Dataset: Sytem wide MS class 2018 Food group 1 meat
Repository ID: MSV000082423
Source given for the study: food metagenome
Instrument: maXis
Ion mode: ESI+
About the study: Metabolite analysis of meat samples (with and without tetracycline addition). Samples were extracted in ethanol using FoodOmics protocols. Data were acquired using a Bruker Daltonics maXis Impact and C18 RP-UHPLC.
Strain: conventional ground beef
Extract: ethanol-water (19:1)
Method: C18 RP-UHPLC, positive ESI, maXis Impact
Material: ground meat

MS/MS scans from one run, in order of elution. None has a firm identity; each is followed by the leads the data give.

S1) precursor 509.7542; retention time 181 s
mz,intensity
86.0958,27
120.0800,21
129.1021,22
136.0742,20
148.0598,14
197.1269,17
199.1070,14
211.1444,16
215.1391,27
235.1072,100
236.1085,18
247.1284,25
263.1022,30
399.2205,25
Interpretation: Small ions: 86.0958 C5H12N+. Commonly read as 86.0958 (leucine or isoleucine immonium), though other structures fit.

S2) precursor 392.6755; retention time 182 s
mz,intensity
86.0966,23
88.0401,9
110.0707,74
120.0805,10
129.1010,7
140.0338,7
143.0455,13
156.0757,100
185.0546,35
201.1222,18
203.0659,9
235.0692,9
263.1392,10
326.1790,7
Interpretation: Small ions: 140.0338 C6H6NO3+, 120.0805 C8H10N+, 88.0401 C3H6NO2+, 86.0966 C5H12N+. Commonly read as 86.0966 (leucine or isoleucine immonium), though other structures fit.

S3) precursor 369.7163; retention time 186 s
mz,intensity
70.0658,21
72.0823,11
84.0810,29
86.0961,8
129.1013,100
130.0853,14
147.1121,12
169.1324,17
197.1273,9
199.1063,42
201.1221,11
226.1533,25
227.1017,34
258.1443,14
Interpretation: Small ions: 147.1121 C6H15N2O2+, 86.0961 C5H12N+, 84.0810 C5H10N+, 70.0658 C4H8N+. Commonly read as 84.0810 (lysine or pipecolate immonium), 70.0658 (proline immonium), though other structures fit.

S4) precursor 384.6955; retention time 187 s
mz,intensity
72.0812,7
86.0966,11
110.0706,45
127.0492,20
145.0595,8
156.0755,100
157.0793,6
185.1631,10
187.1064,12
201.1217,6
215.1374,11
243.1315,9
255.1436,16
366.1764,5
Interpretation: Small ions: 86.0966 C5H12N+, 72.0812 C4H10N+.

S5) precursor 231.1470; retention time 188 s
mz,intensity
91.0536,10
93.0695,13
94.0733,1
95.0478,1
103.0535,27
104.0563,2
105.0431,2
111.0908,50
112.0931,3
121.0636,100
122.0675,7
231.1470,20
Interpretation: Small ions: 93.0695 C7H9+. Tentative formulas, best first: C9H19N4O3+ 0.10.

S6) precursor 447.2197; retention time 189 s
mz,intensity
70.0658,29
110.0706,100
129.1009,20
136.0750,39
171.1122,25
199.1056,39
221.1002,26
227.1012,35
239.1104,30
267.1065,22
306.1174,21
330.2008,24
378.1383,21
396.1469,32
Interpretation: Small ions: 70.0658 C4H8N+. Commonly read as 70.0658 (proline immonium), though other structures fit.

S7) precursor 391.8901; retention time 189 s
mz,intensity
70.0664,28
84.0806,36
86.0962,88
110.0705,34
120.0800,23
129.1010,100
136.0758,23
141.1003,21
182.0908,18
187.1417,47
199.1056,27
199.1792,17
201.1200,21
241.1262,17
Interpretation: Small ions: 86.0962 C5H12N+, 84.0806 C5H10N+. Commonly read as 86.0962 (leucine or isoleucine immonium), 84.0806 (lysine or pipecolate immonium), though other structures fit.

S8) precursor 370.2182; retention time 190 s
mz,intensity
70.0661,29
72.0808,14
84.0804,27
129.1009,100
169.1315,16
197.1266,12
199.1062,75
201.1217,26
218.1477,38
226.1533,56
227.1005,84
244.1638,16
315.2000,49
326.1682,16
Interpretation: Small ions: 84.0804 C5H10N+, 72.0808 C4H10N+, 70.0661 C4H8N+. Commonly read as 84.0804 (lysine or pipecolate immonium), 70.0661 (proline immonium), though other structures fit.

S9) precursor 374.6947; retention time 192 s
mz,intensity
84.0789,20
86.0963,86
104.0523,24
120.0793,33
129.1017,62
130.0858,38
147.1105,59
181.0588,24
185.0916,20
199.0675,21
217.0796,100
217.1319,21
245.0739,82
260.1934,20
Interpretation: Small ions: 86.0963 C5H12N+. Commonly read as 86.0963 (leucine or isoleucine immonium), though other structures fit.

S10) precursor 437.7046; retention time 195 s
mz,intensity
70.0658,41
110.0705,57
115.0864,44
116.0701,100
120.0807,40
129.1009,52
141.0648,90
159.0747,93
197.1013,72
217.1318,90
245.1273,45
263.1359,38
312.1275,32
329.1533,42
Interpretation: Small ions: 120.0807 C8H10N+, 116.0701 C5H10NO2+, 115.0864 C5H11N2O+, 70.0658 C4H8N+. Commonly read as 120.0807 (phenylalanine immonium), 70.0658 (proline immonium), though other structures fit.

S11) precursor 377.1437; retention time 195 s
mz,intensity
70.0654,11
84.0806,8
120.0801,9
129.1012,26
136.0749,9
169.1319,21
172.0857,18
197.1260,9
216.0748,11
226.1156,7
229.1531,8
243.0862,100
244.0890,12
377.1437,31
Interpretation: Tentatively Riboflavin, Cc1cc2nc3c(=O)[nH]c(=O)nc-3n(CC(O)C(O)C(O)CO)c2cc1C (C17H20N4O6, [M+H]+). Likely class: Pteridines and derivatives.
Chance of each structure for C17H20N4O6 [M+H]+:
- Riboflavin, Cc1cc2nc3c(=O)[nH]c(=O)nc-3n(CC(O)C(O)C(O)CO)c2cc1C, p=0.67
- Cc1cc2nc3[nH]c(=O)n(CC(O)C(O)C(O)CO)c(=O)c3nc2cc1C, p=0.10
- Cc1cc2nc(-c3nnco3)c(=O)n(CC(O)C(O)C(O)CO)c2cc1C, p=0.07
- Cc1cccc2c1nc1c(=O)n(C)c(=O)nc-1n2CC(O)C(O)C(O)CO, p=0.04
- other, p=0.12
Assigned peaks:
- m/z 70.0654 C4H8N+
- m/z 84.0806 C5H10N+
- m/z 120.0801 C8H10N+
- m/z 216.0748 C8H12N2O5+•
- m/z 243.0862 C11H15O6+
- m/z 377.1437 C17H21N4O6+ (precursor)

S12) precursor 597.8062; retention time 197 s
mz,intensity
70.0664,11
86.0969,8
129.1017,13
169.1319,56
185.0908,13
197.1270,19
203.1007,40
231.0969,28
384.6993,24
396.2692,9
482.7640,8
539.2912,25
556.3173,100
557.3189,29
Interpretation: Small ions: 86.0969 C5H12N+.

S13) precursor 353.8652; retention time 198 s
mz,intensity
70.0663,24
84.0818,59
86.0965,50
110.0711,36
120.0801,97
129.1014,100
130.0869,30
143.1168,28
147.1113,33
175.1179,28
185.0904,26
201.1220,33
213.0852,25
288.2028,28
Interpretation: Small ions: 130.0869 C6H12NO2+, 110.0711 C5H8N3+, 86.0965 C5H12N+, 84.0818 C5H10N+, 70.0663 C4H8N+. Commonly read as 110.0711 (histidine immonium), 86.0965 (leucine or isoleucine immonium), 84.0818 (lysine or pipecolate immonium), though other structures fit.

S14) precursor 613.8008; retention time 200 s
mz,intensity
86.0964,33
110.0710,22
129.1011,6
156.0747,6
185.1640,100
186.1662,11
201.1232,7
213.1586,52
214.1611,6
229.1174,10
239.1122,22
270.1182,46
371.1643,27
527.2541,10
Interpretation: Small ions: 110.0710 C5H8N3+, 86.0964 C5H12N+. Commonly read as 110.0710 (histidine immonium), 86.0964 (leucine or isoleucine immonium), though other structures fit.

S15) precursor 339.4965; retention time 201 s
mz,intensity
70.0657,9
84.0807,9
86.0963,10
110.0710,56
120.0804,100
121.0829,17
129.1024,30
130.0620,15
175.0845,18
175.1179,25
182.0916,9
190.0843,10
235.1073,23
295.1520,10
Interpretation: Small ions: 120.0804 C8H10N+, 110.0710 C5H8N3+, 86.0963 C5H12N+, 84.0807 C5H10N+, 70.0657 C4H8N+. Commonly read as 120.0804 (phenylalanine immonium), 110.0710 (histidine immonium), though other structures fit.
